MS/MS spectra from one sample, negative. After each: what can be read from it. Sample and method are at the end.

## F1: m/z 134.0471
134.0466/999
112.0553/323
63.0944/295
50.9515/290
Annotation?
Ion formula probably C5H4N5-. This scan alone may not settle the call. tR 812 s. CE 35.

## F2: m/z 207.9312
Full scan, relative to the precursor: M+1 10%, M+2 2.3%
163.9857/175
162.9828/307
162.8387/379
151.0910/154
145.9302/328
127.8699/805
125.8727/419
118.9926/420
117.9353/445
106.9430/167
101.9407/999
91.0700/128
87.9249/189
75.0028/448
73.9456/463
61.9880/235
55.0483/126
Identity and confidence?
Likely inorganic or metal-containing ion. Confidence 0.80. tR 809 s. CE 35.

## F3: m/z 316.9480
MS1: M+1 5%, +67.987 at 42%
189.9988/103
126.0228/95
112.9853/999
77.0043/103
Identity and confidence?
Likely inorganic or metal-containing ion. This scan alone may not settle the call. Confidence 0.78. tR 810 s. CE 35.

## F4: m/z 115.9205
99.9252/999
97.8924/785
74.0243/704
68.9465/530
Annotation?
Likely inorganic or metal-containing ion. Confidence 0.65. tR 812 s. CE 35.

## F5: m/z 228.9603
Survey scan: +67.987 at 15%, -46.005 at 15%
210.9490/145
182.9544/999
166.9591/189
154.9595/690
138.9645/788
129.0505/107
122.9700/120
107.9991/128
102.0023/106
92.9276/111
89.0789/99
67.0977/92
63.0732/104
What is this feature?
Likely inorganic or metal-containing ion. Confidence 0.80. tR 811 s. CE 35.

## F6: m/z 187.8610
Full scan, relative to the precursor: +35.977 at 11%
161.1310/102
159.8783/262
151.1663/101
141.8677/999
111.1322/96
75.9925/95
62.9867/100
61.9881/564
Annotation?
Likely inorganic or metal-containing ion. This scan alone may not settle the call. Confidence 0.78. tR 811 s. CE 35.

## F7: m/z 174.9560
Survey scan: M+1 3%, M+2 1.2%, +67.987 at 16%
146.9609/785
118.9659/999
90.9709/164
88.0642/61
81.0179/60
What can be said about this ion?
Probably not a sample metabolite as such: calcium adduct ion, CaC3H3O6-. Confidence 0.89. tR 811 s. CE 35.

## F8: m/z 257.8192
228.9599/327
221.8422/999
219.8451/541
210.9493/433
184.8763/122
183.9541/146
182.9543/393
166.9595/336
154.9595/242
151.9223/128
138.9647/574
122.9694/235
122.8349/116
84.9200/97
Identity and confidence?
Likely inorganic or metal-containing ion. Confidence 0.80. tR 812 s. CE 35.

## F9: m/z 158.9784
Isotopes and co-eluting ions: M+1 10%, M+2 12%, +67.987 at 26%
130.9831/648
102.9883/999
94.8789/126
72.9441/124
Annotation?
Likely inorganic or metal-containing ion. Confidence 0.65. tR 812 s. CE 35.

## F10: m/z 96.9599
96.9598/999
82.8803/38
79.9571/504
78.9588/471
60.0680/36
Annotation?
Likely inorganic or metal-containing ion. Confidence 0.65. tR 809 s. CE 35.

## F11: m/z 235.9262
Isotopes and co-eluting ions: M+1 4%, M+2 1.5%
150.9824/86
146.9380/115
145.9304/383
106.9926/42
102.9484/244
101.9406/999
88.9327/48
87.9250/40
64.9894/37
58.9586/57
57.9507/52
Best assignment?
Likely inorganic or metal-containing ion. Confidence 0.80. tR 812 s. CE 35.

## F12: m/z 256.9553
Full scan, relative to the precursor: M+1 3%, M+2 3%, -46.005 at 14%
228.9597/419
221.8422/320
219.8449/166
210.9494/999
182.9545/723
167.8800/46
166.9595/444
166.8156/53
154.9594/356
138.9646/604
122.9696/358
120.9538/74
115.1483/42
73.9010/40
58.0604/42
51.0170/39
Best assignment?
Likely inorganic or metal-containing ion. Confidence 0.80. tR 811 s. CE 35.

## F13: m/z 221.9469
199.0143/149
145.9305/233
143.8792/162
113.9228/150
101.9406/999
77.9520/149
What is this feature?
Likely inorganic or metal-containing ion. Confidence 0.65. tR 810 s. CE 35.

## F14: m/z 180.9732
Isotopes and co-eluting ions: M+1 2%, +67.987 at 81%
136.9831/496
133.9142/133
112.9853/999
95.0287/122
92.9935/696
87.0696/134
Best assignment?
Likely inorganic or metal-containing ion. Confidence 0.80. tR 809 s. CE 35.

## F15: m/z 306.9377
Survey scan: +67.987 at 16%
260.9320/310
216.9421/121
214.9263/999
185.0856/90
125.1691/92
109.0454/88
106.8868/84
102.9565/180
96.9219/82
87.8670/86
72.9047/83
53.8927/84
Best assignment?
Likely inorganic or metal-containing ion. Confidence 0.80. tR 811 s. CE 35.

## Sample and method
Organism or sample type: Vibrio cholerae
Mass spectrometer: Thermo Fusion Orbitrap
Material: bacterial cells
Method: rp neg
Strain: N16961 background
This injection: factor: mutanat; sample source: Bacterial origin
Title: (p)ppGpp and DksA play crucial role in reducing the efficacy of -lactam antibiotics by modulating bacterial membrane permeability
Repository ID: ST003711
